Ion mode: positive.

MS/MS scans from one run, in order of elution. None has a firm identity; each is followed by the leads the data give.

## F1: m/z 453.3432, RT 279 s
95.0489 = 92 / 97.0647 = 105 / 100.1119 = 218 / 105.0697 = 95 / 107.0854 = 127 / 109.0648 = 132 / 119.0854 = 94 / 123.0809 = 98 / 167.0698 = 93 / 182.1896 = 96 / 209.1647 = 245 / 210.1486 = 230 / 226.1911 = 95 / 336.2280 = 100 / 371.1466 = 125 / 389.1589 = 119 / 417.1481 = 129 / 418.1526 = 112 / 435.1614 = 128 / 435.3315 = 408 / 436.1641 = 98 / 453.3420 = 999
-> Ion formula probably C24H45N4O4+.
Peaks:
- m/z 453.3420 C24H45N4O4+ (precursor)
- m/z 435.3315 C24H43N4O3+ loss of H2O
- m/z 336.2280 C18H30N3O3+
- m/z 226.1911 C12H24N3O+
- m/z 210.1486 C12H20NO2+
- m/z 209.1647 C12H21N2O+
- m/z 182.1896 C12H24N+
- m/z 167.0698 C9H11O3+
- m/z 123.0809 C8H11O+
- m/z 119.0854 C9H11+
- m/z 109.0648 C7H9O+
- m/z 107.0854 C8H11+
- m/z 105.0697 C8H9+
- m/z 100.1119 C6H14N+
- m/z 97.0647 C6H9O+
- m/z 95.0489 C6H7O+

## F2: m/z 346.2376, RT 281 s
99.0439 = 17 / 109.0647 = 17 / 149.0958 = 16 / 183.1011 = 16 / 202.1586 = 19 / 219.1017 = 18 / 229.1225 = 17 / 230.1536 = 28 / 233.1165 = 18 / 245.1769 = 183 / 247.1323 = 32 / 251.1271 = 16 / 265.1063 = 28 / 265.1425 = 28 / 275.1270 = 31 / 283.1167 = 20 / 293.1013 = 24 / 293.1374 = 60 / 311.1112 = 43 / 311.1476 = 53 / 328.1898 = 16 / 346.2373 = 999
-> Ion formula probably C21H32NO3+. This scan alone may not settle the call.

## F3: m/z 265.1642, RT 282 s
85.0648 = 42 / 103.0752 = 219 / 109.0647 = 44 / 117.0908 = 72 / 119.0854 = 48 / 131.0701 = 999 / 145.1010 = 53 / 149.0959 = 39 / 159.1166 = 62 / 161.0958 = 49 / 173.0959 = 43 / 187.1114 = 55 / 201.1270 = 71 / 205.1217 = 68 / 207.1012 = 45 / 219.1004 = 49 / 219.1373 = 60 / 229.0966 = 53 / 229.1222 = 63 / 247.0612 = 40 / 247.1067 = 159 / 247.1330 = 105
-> Ion C12H25O6+, likely [M+H]+ of C12H24O6; structure open.
Candidates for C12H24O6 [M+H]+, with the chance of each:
- 18-Crown-6, C1COCCOCCOCCOCCOCCO1 19%
- CC(O)COC(C)COC(C)COC(C)C(=O)O (in silico) 4%
- 2-[2-(2-hydroxypropoxy)propoxy]propyl 2-hydroxypropanoate, CC(O)COC(C)COC(C)COC(=O)C(C)O 3%
- something else 74%
Peaks:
- m/z 161.0958 C11H13O+
- m/z 131.0701 C6H11O3+
- m/z 119.0854 C9H11+
- m/z 117.0908 C6H13O2+
- m/z 109.0647 C7H9O+
- m/z 103.0752 C5H11O2+
- m/z 85.0648 C5H9O+

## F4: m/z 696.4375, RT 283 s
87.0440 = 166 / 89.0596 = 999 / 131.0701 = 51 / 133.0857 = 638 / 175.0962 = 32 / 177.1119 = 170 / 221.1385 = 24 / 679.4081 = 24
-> Likely HO-PEG15-OH, OCCOCCOCCOCCOCCOCCOCCOCCOCCOCCOCCOCCOCCOCCOCCO (C30H62O16, [M+NH4]+).
Candidates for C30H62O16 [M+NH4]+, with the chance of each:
- HO-PEG15-OH, OCCOCCOCCOCCOCCOCCOCCOCCOCCOCCOCCOCCOCCOCCOCCO 89%
- something else 11%
Peaks:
- m/z 177.1119 C8H17O4+ (piece *CCOCCOCCOCCO)
- m/z 131.0701 C6H11O3+
- m/z 89.0596 C4H9O2+ (piece *CCOCCO)
- m/z 87.0440 C4H7O2+

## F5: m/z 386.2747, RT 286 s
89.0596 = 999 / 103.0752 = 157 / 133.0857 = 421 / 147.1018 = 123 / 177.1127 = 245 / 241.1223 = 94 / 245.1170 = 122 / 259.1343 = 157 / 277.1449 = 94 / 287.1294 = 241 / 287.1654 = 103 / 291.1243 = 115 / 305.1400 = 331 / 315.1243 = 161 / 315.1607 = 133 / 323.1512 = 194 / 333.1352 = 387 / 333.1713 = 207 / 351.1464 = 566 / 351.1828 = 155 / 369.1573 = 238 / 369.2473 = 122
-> Ion C17H40NO8+, likely [M+NH4]+ of C17H36O8; structure open. Much of the strong signal is not assigned to this ion.

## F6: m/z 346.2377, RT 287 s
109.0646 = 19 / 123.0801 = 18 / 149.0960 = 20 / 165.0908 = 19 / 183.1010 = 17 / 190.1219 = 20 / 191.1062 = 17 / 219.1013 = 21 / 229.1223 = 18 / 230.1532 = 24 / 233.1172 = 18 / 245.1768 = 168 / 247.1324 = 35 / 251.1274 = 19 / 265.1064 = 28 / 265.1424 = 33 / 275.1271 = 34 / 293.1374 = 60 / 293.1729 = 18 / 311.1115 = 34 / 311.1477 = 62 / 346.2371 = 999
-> Ion formula probably C21H32NO3+. This scan alone may not settle the call.
Peaks:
- m/z 346.2371 C21H32NO3+ (precursor)
- m/z 247.1324 C15H19O3+ loss of C6H13N
- m/z 245.1768 C16H23NO+•
- m/z 233.1172 C14H17O3+
- m/z 230.1532 C15H20NO+
- m/z 229.1223 C15H17O2+
- m/z 219.1013 C13H15O3+
- m/z 191.1062 C12H15O2+
- m/z 190.1219 C12H16NO+
- m/z 183.1010 C10H15O3+
- m/z 165.0908 C10H13O2+
- m/z 149.0960 C10H13O+
- m/z 123.0801 C8H11O+
- m/z 109.0646 C7H9O+

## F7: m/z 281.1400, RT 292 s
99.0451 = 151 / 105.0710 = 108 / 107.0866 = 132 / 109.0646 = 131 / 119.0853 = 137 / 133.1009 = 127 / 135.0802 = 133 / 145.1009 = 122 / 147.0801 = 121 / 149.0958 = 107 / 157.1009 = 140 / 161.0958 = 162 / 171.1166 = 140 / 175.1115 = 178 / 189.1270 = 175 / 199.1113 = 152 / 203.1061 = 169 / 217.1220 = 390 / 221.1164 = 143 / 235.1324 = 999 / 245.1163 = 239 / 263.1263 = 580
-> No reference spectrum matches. No formula scored well. Fragments with one fitting formula: 171.1166 C13H15+, 157.1009 C12H13+, 149.0958 C10H13O+, 135.0802 C9H11O+, 119.0853 C9H11+, 109.0646 C7H9O+.

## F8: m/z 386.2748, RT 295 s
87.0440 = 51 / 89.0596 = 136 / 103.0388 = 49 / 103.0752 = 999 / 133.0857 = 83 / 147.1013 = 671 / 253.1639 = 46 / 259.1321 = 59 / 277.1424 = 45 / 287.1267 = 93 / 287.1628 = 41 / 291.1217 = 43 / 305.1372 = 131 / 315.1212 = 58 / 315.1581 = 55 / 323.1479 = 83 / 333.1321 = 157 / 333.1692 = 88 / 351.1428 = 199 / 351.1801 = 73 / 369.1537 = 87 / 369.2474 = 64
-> [M+NH4]+ of C17H36O8; a weak lead is 1,3-bis[2-[2-(2-methoxyethoxy)ethoxy]ethoxy]propane, COCCOCCOCCOCCCOCCOCCOCCOC or something close to it.
Candidates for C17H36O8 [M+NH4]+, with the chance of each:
- CCOCCOCCOCCOCCOCCOCCOCCOC 9%
- 1,3-bis[2-[2-(2-methoxyethoxy)ethoxy]ethoxy]propane, COCCOCCOCCOCCCOCCOCCOCCOC 8%
- something else 83%
Peaks:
- m/z 369.2474 C17H37O8+ loss of NH3
- m/z 253.1639 C11H25O6+
- m/z 147.1013 C7H15O3+
- m/z 103.0752 C5H11O2+
- m/z 103.0388 C4H7O3+
- m/z 89.0596 C4H9O2+
- m/z 87.0440 C4H7O2+

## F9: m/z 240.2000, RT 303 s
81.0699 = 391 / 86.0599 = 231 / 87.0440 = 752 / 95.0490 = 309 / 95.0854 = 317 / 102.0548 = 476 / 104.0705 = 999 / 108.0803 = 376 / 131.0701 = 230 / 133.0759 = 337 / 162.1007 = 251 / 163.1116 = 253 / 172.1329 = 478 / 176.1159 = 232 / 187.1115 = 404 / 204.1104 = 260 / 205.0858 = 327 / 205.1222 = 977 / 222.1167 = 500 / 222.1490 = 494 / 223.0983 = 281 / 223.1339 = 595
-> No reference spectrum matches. No formula scored well.

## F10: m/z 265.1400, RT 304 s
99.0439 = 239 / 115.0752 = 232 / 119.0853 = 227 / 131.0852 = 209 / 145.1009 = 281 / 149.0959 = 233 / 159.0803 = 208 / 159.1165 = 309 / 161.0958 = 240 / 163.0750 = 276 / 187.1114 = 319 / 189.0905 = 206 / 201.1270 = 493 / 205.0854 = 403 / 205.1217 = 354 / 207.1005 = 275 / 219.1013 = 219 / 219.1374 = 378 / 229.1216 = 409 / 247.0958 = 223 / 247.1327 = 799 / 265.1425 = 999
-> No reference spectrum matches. No formula scored well. Fragments with one fitting formula: 115.0752 C6H11O2+, 99.0439 C5H7O2+.

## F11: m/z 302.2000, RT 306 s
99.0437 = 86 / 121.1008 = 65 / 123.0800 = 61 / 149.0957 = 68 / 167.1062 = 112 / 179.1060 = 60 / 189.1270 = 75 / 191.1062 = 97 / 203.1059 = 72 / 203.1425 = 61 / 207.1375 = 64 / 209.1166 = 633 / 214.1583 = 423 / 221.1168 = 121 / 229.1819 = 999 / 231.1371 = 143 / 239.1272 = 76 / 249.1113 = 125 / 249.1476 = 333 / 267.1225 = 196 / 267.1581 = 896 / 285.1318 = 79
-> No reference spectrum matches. No formula scored well. Fragments with one fitting formula: 123.0800 C8H11O+, 99.0437 C5H7O2+.

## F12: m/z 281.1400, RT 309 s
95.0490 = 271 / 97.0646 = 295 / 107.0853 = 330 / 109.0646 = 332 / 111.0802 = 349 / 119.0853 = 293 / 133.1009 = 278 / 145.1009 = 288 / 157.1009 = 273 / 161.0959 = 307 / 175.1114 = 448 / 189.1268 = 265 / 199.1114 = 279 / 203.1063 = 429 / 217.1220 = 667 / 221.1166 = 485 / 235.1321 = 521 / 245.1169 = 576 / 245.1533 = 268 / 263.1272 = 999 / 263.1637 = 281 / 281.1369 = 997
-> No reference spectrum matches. No formula scored well. Fragments with one fitting formula: 157.1009 C12H13+, 119.0853 C9H11+, 111.0802 C7H11O+, 109.0646 C7H9O+, 107.0853 C8H11+, 97.0646 C6H9O+, 95.0490 C6H7O+.

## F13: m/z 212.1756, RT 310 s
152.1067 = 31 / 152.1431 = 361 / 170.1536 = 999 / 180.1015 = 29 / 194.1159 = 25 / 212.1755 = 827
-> Ion C11H22N3O+, likely [M+H]+ of C11H21N3O; structure open.
Peaks:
- m/z 212.1755 C11H22N3O+ (precursor)
- m/z 170.1536 C10H20NO+ loss of CH2N2
- m/z 152.1431 C10H18N+ loss of CH4N2O

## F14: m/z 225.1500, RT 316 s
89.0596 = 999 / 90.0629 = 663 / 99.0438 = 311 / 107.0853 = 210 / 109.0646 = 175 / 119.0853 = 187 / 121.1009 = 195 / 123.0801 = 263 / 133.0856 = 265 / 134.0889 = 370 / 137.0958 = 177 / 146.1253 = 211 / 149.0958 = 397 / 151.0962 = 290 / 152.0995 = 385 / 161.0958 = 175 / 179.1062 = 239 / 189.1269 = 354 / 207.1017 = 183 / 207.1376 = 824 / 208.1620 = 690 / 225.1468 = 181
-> Ion formula probably C13H21O3+.
Peaks:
- m/z 225.1468 C13H21O3+ (precursor)
- m/z 207.1376 C13H19O2+ loss of H2O
- m/z 189.1269 C13H17O+ loss of 2 H2O
- m/z 179.1062 C11H15O2+ loss of C2H6O
- m/z 161.0958 C11H13O+ loss of C2H8O2
- m/z 149.0958 C10H13O+ loss of C3H8O2
- m/z 137.0958 C9H13O+ loss of C4H8O2
- m/z 123.0801 C8H11O+
- m/z 119.0853 C9H11+
- m/z 109.0646 C7H9O+
- m/z 107.0853 C8H11+
- m/z 99.0438 C5H7O2+

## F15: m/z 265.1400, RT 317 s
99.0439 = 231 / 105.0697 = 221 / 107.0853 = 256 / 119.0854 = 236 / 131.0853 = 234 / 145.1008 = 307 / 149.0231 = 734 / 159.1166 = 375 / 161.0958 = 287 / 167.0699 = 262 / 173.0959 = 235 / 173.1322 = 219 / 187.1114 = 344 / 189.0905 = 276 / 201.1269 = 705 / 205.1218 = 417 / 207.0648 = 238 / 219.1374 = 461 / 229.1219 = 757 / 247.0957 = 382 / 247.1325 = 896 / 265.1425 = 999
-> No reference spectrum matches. No formula scored well. Fragments with one fitting formula: 107.0853 C8H11+, 99.0439 C5H7O2+.

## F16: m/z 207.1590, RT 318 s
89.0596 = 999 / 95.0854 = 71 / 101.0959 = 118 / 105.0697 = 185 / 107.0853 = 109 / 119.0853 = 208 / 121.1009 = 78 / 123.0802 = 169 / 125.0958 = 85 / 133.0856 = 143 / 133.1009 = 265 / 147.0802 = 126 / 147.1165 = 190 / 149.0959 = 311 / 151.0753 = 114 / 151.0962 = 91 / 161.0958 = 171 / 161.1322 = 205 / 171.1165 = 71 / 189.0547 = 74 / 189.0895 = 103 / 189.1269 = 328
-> [M+H]+ of C10H22O4; a weak lead is Triethylene glycol monobutyl ether, CCCCOCCOCCOCCO or something close to it.
Peaks:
- m/z 151.0962 C6H15O4+ loss of C4H8
- m/z 125.0958 C8H13O+ loss of C2H10O3
- m/z 123.0802 C8H11O+ loss of C2H12O3
- m/z 119.0853 C9H11+ loss of CH12O4
- m/z 107.0853 C8H11+
- m/z 105.0697 C8H9+
- m/z 101.0959 C6H13O+
- m/z 95.0854 C7H11+
- m/z 89.0596 C4H9O2+

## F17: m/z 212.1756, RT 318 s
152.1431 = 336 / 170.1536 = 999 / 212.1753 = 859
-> Ion C11H22N3O+, likely [M+H]+ of C11H21N3O; structure open.
Peaks:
- m/z 212.1753 C11H22N3O+ (precursor)
- m/z 170.1536 C10H20NO+ loss of CH2N2
- m/z 152.1431 C10H18N+ loss of CH4N2O

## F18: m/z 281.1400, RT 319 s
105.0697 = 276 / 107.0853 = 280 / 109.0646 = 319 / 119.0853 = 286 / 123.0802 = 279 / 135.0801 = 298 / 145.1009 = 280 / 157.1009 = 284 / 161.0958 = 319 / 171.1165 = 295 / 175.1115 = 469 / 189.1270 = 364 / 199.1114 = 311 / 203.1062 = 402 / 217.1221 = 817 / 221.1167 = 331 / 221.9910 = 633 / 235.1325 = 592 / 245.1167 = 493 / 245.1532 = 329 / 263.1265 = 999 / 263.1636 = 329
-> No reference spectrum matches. No formula scored well. Fragments with one fitting formula: 171.1165 C13H15+, 157.1009 C12H13+, 135.0801 C9H11O+, 123.0802 C8H11O+, 119.0853 C9H11+, 109.0646 C7H9O+, 107.0853 C8H11+, 105.0697 C8H9+.

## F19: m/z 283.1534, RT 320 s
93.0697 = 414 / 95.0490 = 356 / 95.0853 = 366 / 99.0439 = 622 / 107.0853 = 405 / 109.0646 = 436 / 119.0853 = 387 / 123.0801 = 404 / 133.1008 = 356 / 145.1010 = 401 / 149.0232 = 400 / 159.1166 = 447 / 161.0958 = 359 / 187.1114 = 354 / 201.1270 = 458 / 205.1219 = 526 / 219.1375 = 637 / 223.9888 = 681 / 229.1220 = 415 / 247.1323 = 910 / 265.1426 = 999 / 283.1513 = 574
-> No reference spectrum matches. No formula scored well. Precursor loses H2O to 265.1426, 2 H2O to 247.1323, 3 H2O to 229.1220, CH2O2 + H2O to 219.1375. Fragments with one fitting formula: 123.0801 C8H11O+, 119.0853 C9H11+, 109.0646 C7H9O+, 107.0853 C8H11+, 99.0439 C5H7O2+, 95.0853 C7H11+, 95.0490 C6H7O+, 93.0697 C7H9+.

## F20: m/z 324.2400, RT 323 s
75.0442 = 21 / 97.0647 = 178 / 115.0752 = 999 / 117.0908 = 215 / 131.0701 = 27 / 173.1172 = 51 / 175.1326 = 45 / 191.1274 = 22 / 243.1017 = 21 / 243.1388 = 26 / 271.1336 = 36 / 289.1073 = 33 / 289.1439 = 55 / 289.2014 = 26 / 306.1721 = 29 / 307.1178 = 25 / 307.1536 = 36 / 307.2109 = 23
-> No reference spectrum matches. No formula scored well. Fragments with one fitting formula: 117.0908 C6H13O2+, 115.0752 C6H11O2+, 97.0647 C6H9O+.

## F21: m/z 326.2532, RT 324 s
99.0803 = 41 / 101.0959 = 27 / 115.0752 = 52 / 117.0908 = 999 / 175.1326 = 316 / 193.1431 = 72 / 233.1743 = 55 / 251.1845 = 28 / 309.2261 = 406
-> [M+NH4]+ of C15H32O6; a weak lead is PPG (5), CC(O)COC(C)COC(C)COC(C)COC(C)CO or something close to it.
Candidates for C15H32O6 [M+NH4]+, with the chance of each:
- PPG (5), CC(O)COC(C)COC(C)COC(C)COC(C)CO 33%
- OCCCOCCCOCCCOCCCOCCCO 22%
- CC(O)COCC(C)OCC(C)OCC(C)OCC(C)O (in silico) 6%
- CC(O)COC(C)COCC(C)OCC(C)OCC(C)O 4%
- CC(O)COCC(C)OC(C)COCC(C)OC(C)CO 3%
- something else 32%
Peaks:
- m/z 309.2261 C15H33O6+ loss of NH3
- m/z 233.1743 C12H25O4+ loss of C3H11NO2
- m/z 193.1431 C9H21O4+
- m/z 175.1326 C9H19O3+
- m/z 117.0908 C6H13O2+
- m/z 115.0752 C6H11O2+
- m/z 99.0803 C6H11O+

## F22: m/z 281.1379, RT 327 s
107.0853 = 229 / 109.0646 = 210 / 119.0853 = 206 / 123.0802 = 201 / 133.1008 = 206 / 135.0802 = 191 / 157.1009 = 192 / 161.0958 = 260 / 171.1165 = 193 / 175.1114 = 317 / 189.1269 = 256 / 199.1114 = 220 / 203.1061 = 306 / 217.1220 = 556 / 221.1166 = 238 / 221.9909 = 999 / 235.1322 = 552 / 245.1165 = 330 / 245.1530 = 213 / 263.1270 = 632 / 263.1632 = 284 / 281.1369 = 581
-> Ion C15H21O5+, likely [M+H]+ of C15H20O5; structure open.
Peaks:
- m/z 281.1369 C15H21O5+ (precursor)
- m/z 263.1270 C15H19O4+ loss of H2O
- m/z 245.1165 C15H17O3+ loss of 2 H2O
- m/z 235.1322 C14H19O3+ loss of CH2O2
- m/z 221.1166 C13H17O3+ loss of C2H4O2
- m/z 217.1220 C14H17O2+ loss of CH2O2 + H2O
- m/z 203.1061 C13H15O2+ loss of C2H6O3
- m/z 199.1114 C14H15O+ loss of CH6O4
- m/z 189.1269 C13H17O+ loss of C2H4O4
- m/z 175.1114 C12H15O+
- m/z 171.1165 C13H15+
- m/z 161.0958 C11H13O+
- m/z 157.1009 C12H13+
- m/z 135.0802 C9H11O+
- m/z 123.0802 C8H11O+
- m/z 119.0853 C9H11+
- m/z 109.0646 C7H9O+
- m/z 107.0853 C8H11+
